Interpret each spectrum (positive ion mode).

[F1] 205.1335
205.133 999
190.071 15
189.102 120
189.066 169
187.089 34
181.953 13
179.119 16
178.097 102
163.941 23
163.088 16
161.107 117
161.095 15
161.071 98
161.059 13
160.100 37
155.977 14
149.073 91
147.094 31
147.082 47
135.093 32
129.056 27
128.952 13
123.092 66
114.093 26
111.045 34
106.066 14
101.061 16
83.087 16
Ion formula probably C12H17N2O+. RT 96 s.
Peak formulas, by exact mass: 205.133: precursor; 189.102: C11H13N2O+ (CH4 lost); 179.119: C10H15N2O+ (C2H2 lost); 163.088: C9H11N2O+ (C3H6 lost); 161.107: C10H13N2+ (C2H4O lost); 161.095: C11H13O+ (CH4N2 lost); 161.071: C9H9N2O+ (C3H8 lost); 147.082: C10H11O+ (C2H6N2 lost); 135.093: C8H11N2+ (C4H6O lost); 123.092: C7H11N2+ (C5H6O lost); 114.093: C6H12NO+ (C6H5N lost); 106.066: C7H8N+ (C5H9NO lost); 83.087: C6H11+ (C6H6N2O lost)

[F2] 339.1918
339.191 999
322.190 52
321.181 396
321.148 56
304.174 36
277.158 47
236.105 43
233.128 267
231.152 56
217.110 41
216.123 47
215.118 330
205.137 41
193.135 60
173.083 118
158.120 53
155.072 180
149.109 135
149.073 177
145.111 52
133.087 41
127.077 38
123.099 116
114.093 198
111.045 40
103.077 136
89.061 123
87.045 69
Likely formula C17H26N2O5 ([M+H]+, ion C17H27N2O5+). A better scan would help confirm this. RT 97 s.
Peak formulas, by exact mass: 339.191: precursor; 321.181: C17H25N2O4+ (H2O lost); 233.128: C13H17N2O2+ (C4H10O3 lost); 193.135: C11H17N2O+ (C6H10O4 lost); 127.077: C7H11O2+; 114.093: C6H12NO+; 111.045: C6H7O2+; 103.077: C5H11O2+; 87.045: C4H7O2+

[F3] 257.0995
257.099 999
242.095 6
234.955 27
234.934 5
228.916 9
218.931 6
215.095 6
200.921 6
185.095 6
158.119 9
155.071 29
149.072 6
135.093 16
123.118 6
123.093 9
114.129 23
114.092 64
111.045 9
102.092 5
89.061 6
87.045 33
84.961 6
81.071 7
The ion is C10H18NaO6+. This ion alone may not settle the call. RT 100 s.

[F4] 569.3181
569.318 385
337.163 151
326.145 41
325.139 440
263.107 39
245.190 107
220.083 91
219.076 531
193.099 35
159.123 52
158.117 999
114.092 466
Ion formula probably C27H45N4O9+. RT 101 s.
Peak formulas, by exact mass: 569.318: precursor; 325.139: C15H21N2O6+; 245.190: C17H25O+; 220.083: C8H14NO6+; 219.076: C11H11N2O3+; 158.117: C8H16NO2+; 114.092: C6H12NO+

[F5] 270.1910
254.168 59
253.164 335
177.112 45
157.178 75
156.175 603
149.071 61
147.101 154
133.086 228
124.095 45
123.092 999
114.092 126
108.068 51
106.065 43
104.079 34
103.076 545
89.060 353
The ion is C11H28NO6+. RT 102 s.
Peak formulas, by exact mass: 253.164: C11H25O6+ (NH3 lost); 177.112: C8H17O4+ (C3H11NO2 lost); 156.175: C10H22N+ (CH6O6 lost); 147.101: C7H15O3+ (C4H13NO3 lost); 133.086: C6H13O3+ (C5H15NO3 lost); 103.076: C5H11O2+ (C6H17NO4 lost); 89.060: C4H9O2+ (C7H19NO4 lost)

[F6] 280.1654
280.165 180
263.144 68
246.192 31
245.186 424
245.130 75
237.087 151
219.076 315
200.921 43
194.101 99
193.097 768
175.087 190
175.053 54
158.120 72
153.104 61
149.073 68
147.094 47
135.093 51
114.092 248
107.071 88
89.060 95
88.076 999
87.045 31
Ion formula probably C14H22N3O3+. RT 102 s.
Peak formulas, by exact mass: 280.165: precursor; 245.130: C14H17N2O2+ (H2O + NH3 lost); 193.097: C10H13N2O2+ (C4H9NO lost); 175.087: C10H11N2O+ (C4H11NO2 lost); 149.073: C8H9N2O+ (C6H13NO2 lost); 135.093: C8H11N2+ (C6H11NO3 lost); 114.092: C6H12NO+ (C8H10N2O2 lost); 107.071: C4H11O3+ (C10H11N3 lost); 88.076: C4H10NO+ (C10H12N2O2 lost)

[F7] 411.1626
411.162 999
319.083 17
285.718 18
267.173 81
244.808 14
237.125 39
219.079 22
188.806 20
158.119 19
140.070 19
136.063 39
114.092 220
Likely formula C16H22N6O7 ([M+H]+, ion C16H23N6O7+). A better scan would help confirm this. RT 102 s.
Peak formulas, by exact mass: 411.162: precursor; 267.173: C14H23N2O3+ (C2N4O4 lost); 237.125: C12H17N2O3+ (C4H6N4O4 lost); 158.119: C8H16NO2+; 140.070: C7H10NO2+; 136.063: C5H6N5+; 114.092: C6H12NO+

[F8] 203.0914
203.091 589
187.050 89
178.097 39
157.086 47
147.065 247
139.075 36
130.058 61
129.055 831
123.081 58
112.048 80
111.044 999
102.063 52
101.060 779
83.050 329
Likely formula C9H14O5 ([M+H]+, ion C9H15O5+). RT 103 s.
Chance of each structure: 9% 6-(2,3-dihydroxypropoxy)-6-oxohexanoic acid, O=C(O)CCCCC(=O)OCC(O)CO as [M+H-H2O]+; 3% 6-(oxiran-2-ylmethoxy)-6-oxohexanoic acid, O=C(O)CCCCC(=O)OCC1CO1 as [M+H]+; 3% O=C1CCCCC(=O)OCC(O)CO1 as [M+H]+ (in silico); 85% not listed
Peak formulas, by exact mass: 203.091: precursor; 157.086: C8H13O3+ (CH2O2 lost); 147.065: C6H11O4+ (C3H4O lost); 129.055: C6H9O3+ (C3H6O2 lost); 123.081: C8H11O+ (CH4O4 lost); 111.044: C6H7O2+ (C3H8O3 lost); 101.060: C5H9O2+ (C4H6O3 lost); 83.050: C5H7O+ (C4H8O4 lost)

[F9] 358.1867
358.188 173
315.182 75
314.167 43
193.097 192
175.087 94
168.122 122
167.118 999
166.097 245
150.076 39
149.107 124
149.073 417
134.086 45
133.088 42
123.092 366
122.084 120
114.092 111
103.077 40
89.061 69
Likely formula C18H23N5O3 ([M+H]+, ion C18H24N5O3+). RT 103 s.
Peak formulas, by exact mass: 358.188: precursor; 315.182: C17H23N4O2+ (HNCO lost); 193.097: C10H13N2O2+ (C8H11N3O lost); 175.087: C10H11N2O+ (C8H13N3O2 lost); 167.118: C9H15N2O+ (C9H9N3O2 lost); 166.097: C8H12N3O+ (C10H12N2O2 lost); 149.107: C9H13N2+; 123.092: C7H11N2+; 114.092: C6H12NO+; 103.077: C5H11O2+

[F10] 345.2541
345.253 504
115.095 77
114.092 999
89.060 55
Ion formula probably C21H33N2O2+. RT 104 s.
Peak formulas, by exact mass: 345.253: precursor; 114.092: C6H12NO+

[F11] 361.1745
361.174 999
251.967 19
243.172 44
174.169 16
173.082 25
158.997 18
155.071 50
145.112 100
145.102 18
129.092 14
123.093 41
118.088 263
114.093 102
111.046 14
Likely formula C17H26N2O5 ([M+Na]+, ion C17H26N2NaO5+). This ion alone may not settle the call. RT 105 s.
Peak formulas, by exact mass: 361.174: precursor; 173.082: C8H13O4+ (C9H13N2NaO lost); 145.102: C11H13+; 129.092: C7H13O2+; 123.093: C7H11N2+; 118.088: C5H12NO2+; 114.093: C6H12NO+; 111.046: C6H7O2+

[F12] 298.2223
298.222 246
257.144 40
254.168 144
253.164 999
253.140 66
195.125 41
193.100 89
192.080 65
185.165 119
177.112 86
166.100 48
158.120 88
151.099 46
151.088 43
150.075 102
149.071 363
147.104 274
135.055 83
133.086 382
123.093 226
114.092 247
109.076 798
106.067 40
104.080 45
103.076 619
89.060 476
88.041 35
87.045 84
Ion formula probably C13H32NO6+. A better scan would help confirm this. RT 107 s.
Peak formulas, by exact mass: 298.222: precursor; 253.164: C11H25O6+ (C2H7N lost); 133.086: C6H13O3+ (C7H19NO3 lost); 103.076: C5H11O2+ (C8H21NO4 lost); 89.060: C4H9O2+; 87.045: C4H7O2+

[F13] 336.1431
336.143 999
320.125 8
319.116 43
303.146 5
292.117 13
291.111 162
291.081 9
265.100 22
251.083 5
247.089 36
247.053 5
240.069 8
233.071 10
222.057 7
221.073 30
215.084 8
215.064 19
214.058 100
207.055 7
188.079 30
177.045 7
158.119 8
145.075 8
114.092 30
Ion formula probably C16H19N5NaO2+. A better scan would help confirm this. RT 107 s.
Peak formulas, by exact mass: 336.143: precursor; 319.116: C16H16N4NaO2+ (NH3 lost); 222.057: C14H8NO2+ (C2H11N4Na lost); 221.073: C14H9N2O+ (C2H10N3NaO lost); 214.058: C9H9N3NaO2+ (C7H10N2 lost); 207.055: C13H7N2O+ (C3H12N3NaO lost); 188.079: C8H11N3NaO+ (C8H8N2O lost); 158.119: C8H16NO2+ (C8H3N4Na lost); 114.092: C6H12NO+

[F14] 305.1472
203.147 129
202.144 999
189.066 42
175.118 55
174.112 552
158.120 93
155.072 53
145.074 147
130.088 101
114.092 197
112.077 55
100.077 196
Small ions: 130.088 C6H12NO2+, 112.077 C6H10NO+, 100.077 C5H10NO+. RT 107 s.

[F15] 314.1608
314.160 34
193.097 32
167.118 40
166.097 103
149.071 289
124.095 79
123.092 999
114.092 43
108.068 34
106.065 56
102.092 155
Ion formula probably C16H20N5O2+. A better scan would help confirm this. RT 108 s.
Peak formulas, by exact mass: 314.160: precursor; 166.097: C8H12N3O+ (C8H8N2O lost); 149.071: C8H9N2O+ (C8H11N3O lost); 123.092: C7H11N2+ (C9H9N3O2 lost); 114.092: C6H12NO+; 106.065: C7H8N+; 102.092: C5H12NO+

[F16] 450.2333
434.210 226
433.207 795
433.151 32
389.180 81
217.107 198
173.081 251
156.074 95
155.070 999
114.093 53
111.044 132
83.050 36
[M+NH4]+ of C20H32O10, probably 1,4,7,14,17,20-hexaoxacyclohexacosane-8,13,21,26-tetrone, O=C1CCCCC(=O)OCCOCCOC(=O)CCCCC(=O)OCCOCCO1. RT 109 s.
Chance of each structure for C20H32O10 [M+NH4]+: 74% 1,4,7,14,17,20-hexaoxacyclohexacosane-8,13,21,26-tetrone, O=C1CCCCC(=O)OCCOCCOC(=O)CCCCC(=O)OCCOCCO1; 26% not listed
Peak formulas, by exact mass: 433.207: C20H33O10+ (NH3 lost); 389.180: C18H29O9+ (C2H7NO lost); 217.107: C10H17O5+; 173.081: C8H13O4+; 111.044: C6H7O2+

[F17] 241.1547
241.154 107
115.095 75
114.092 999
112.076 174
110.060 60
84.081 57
Likely formula C12H20N2O3 ([M+H]+, ion C12H21N2O3+). RT 110 s.
Peak formulas, by exact mass: 241.154: precursor; 114.092: C6H12NO+ (C6H9NO2 lost); 112.076: C6H10NO+ (C6H11NO2 lost); 110.060: C6H8NO+ (C6H13NO2 lost); 84.081: C5H10N+ (C7H11NO3 lost)

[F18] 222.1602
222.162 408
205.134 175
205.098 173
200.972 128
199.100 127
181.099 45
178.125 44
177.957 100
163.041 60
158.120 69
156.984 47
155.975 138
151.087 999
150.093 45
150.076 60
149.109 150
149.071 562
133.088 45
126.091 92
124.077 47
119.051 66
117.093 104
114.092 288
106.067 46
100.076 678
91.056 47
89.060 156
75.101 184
Likely formula C12H19N3O ([M+H]+, ion C12H20N3O+). RT 111 s.
Chance of each structure for C12H19N3O [M+H]+: 5% 3-(5-amino-2-methylphenyl)-1,1-diethylurea, CCN(CC)C(=O)Nc1cc(N)ccc1C; 5% 3-(3-amino-4-methylphenyl)-1,1-diethylurea, CCN(CC)C(=O)Nc1ccc(C)c(N)c1; 4% 3-(3-amino-2-methylphenyl)-1,1-diethylurea, CCN(CC)C(=O)Nc1cccc(N)c1C; 86% not listed
Peak formulas, by exact mass: 222.162: precursor; 205.134: C12H17N2O+ (NH3 lost); 151.087: C8H11N2O+ (C4H9N lost); 149.071: C8H9N2O+ (C4H11N lost); 126.091: C7H12NO+ (C5H8N2 lost); 124.077: C7H10NO+ (C5H10N2 lost); 119.051: C8H7O+ (C4H13N3 lost); 114.092: C6H12NO+ (C6H8N2 lost); 106.067: C7H8N+ (C5H12N2O lost); 100.076: C5H10NO+ (C7H10N2 lost); 91.056: C7H7+ (C5H13N3O lost)

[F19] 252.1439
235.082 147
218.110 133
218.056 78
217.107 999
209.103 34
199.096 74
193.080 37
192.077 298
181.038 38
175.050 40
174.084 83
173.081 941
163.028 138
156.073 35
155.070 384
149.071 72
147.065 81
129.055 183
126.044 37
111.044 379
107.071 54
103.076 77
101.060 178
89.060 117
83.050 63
[M+NH4]+ of C10H18O6; a weak lead is 6-[2-(2-hydroxyethoxy)ethoxy]-6-oxohexanoic acid, O=C(O)CCCCC(=O)OCCOCCO or something close to it. RT 112 s.
Chance of each structure for C10H18O6 [M+NH4]+: 41% 6-[2-(2-hydroxyethoxy)ethoxy]-6-oxohexanoic acid, O=C(O)CCCCC(=O)OCCOCCO; 22% bis(2-hydroxyethyl) hexanedioate, O=C(CCCCC(=O)OCCO)OCCO; 4% bis(2-hydroxyethyl) 3-methylpentanedioate, CC(CC(=O)OCCO)CC(=O)OCCO; 33% not listed
Peak formulas, by exact mass: 217.107: C10H17O5+ (H2O + NH3 lost); 199.096: C10H15O4+ (2 H2O + NH3 lost); 173.081: C8H13O4+ (C2H9NO2 lost); 147.065: C6H11O4+ (C4H11NO2 lost); 129.055: C6H9O3+ (C4H13NO3 lost); 111.044: C6H7O2+ (C4H15NO4 lost); 107.071: C4H11O3+ (C6H11NO3 lost); 103.076: C5H11O2+ (C5H11NO4 lost); 101.060: C5H9O2+ (C5H13NO4 lost); 89.060: C4H9O2+ (C6H13NO4 lost); 83.050: C5H7O+ (C5H15NO5 lost)

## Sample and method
Sample origin: Homo sapiens
Acquired on: Q Exactive
Study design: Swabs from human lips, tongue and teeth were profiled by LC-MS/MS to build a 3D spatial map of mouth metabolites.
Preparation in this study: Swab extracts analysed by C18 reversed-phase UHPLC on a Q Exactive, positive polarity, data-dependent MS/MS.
Material: mouth swab
Method: C18 RP-UHPLC, Q Exactive, positive mode
Title: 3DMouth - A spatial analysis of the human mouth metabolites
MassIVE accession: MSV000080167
